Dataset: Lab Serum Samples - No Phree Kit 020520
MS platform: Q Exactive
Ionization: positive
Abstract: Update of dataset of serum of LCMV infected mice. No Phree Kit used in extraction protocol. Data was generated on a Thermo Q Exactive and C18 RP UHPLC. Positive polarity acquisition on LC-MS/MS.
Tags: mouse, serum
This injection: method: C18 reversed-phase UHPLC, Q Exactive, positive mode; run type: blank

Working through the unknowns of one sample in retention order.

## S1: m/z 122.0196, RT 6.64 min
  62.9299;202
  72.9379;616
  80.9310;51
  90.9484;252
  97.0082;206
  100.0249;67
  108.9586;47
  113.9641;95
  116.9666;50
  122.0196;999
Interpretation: Reads as inorganic or metal-containing ion.

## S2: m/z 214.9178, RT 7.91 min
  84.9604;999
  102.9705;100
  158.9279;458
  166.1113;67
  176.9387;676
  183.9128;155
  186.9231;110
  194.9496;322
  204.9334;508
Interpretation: Reads as inorganic or metal-containing ion.

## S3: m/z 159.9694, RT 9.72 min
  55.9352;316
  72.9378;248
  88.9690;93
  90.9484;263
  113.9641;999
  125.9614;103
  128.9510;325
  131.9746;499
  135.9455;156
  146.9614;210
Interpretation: Reads as inorganic or metal-containing ion.

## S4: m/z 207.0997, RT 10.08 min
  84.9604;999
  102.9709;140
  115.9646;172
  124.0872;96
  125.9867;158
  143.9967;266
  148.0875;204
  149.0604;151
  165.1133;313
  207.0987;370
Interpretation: By mass alone: 148.0875 C8H10N3+, 124.0872 C6H10N3+. Formula: undetermined. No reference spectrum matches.

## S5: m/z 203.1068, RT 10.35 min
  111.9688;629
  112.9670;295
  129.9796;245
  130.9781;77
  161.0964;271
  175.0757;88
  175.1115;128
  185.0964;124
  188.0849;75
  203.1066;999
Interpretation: Best ion formula, uncertain: C13H15O2+.

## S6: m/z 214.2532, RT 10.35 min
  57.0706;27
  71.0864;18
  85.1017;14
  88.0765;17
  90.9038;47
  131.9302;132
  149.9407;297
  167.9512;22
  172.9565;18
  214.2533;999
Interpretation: Best ion formula, uncertain: C14H32N+.

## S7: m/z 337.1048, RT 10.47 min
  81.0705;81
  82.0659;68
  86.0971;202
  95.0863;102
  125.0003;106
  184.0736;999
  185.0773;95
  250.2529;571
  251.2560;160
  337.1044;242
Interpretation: By mass alone: 95.0863 C7H11+, 86.0971 C5H12N+, 82.0659 C5H8N+, 81.0705 C6H9+. Formula: undetermined. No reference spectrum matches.

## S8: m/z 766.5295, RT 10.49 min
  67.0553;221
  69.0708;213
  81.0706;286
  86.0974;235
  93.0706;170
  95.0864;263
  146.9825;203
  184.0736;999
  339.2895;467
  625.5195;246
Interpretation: By mass alone: 95.0864 C7H11+, 93.0706 C7H9+, 86.0974 C5H12N+, 81.0706 C6H9+, 69.0708 C5H9+. Formula: undetermined. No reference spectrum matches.

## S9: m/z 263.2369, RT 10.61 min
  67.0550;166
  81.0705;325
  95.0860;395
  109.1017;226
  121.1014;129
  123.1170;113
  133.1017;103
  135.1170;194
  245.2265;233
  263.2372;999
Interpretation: Composition C18H31O+; not identified further. Likely class: Fatty Acyls.
Fragment ions: m/z 263.2372 precursor; m/z 135.1170 C10H15+; m/z 133.1017 C10H13+; m/z 123.1170 C9H15+; m/z 121.1014 C9H13+; m/z 109.1017 C8H13+; m/z 95.0860 C7H11+; m/z 81.0705 C6H9+; m/z 67.0550 C5H7+

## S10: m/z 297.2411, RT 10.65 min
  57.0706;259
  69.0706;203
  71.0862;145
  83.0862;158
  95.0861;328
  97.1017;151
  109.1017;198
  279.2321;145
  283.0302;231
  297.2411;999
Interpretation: Mass differences fit H2O to 279.2321. By mass alone: 109.1017 C8H13+, 97.1017 C7H13+, 95.0861 C7H11+, 83.0862 C6H11+, 71.0862 C5H11+, 69.0706 C5H9+, 57.0706 C4H9+. Formula: undetermined. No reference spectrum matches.

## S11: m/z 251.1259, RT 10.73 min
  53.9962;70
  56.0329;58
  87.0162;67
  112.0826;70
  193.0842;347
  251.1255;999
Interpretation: Best ion formula, uncertain: C12H20NaO4+.
Fragment ions: m/z 251.1255 precursor; m/z 193.0842 C9H14NaO3+ (C3H6O lost)

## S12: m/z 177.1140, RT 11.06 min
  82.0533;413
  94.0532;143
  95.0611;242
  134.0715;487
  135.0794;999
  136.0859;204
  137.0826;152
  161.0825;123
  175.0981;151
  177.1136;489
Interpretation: Ion C9H13N4+, likely [M+H]+ of C9H12N4; structure open.
Fragment ions: m/z 177.1136 precursor; m/z 161.0825 C8H9N4+ (CH4 lost); m/z 135.0794 C7H9N3+•; m/z 134.0715 C7H8N3+ (C2H5N lost); m/z 95.0611 C5H7N2+ (C4H6N2 lost); m/z 94.0532 C5H6N2+•

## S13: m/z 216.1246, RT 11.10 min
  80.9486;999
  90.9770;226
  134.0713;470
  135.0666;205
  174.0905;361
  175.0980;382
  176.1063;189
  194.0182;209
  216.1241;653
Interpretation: Best ion formula, uncertain: C11H14N5+. The call may need more than this one scan.
Fragment ions: m/z 216.1241 precursor; m/z 176.1063 C9H12N4+•; m/z 175.0980 C9H11N4+ (C2H3N lost); m/z 174.0905 C9H10N4+•; m/z 135.0666 C6H7N4+ (C5H7N lost); m/z 134.0713 C7H8N3+ (C4H6N2 lost)

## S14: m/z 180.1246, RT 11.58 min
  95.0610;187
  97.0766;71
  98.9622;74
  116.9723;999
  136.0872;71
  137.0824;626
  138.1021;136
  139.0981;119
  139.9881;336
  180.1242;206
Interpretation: Composition C8H14N5+; not identified further.

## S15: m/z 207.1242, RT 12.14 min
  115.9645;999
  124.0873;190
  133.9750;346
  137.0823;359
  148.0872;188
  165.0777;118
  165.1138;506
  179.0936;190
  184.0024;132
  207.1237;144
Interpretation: Best ion formula, uncertain: C10H15N4O+. Another ion of the same compound would help confirm this.
Fragment ions: m/z 207.1237 precursor; m/z 179.0936 C8H11N4O+ (C2H4 lost); m/z 165.1138 C8H13N4+ (C2H2O lost); m/z 165.0777 C7H9N4O+ (C3H6 lost); m/z 148.0872 C8H10N3+ (C2H5NO lost); m/z 137.0823 C6H9N4+ (C4H6O lost); m/z 124.0873 C6H10N3+ (C4H5NO lost)

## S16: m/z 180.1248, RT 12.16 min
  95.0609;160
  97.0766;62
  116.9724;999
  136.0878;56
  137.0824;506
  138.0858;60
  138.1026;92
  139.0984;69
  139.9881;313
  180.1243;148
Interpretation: Composition C8H14N5+; not identified further. Much of the strong signal is not assigned to this ion.

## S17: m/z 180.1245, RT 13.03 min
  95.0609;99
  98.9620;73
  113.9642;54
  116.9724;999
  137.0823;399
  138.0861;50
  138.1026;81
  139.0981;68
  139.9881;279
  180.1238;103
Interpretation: Best ion formula, uncertain: C8H14N5+. Much of the strong signal is not assigned to this ion.

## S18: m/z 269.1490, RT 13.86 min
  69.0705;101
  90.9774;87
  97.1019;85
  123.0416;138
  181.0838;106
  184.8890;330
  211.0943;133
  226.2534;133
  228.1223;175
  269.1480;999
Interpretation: By mass alone: 97.1019 C7H13+, 69.0705 C5H9+. Formula: undetermined. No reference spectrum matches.

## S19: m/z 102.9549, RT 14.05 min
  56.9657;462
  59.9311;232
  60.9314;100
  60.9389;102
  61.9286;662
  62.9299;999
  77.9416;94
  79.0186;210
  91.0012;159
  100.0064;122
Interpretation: Reads as inorganic or metal-containing ion.

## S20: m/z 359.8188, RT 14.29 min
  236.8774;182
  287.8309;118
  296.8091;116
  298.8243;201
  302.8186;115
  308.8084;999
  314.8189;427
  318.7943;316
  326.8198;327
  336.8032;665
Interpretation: Reads as inorganic or metal-containing ion.

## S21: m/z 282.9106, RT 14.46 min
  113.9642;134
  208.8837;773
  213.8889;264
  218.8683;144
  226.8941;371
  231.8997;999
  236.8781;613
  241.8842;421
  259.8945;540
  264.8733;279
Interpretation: Reads as inorganic or metal-containing ion.
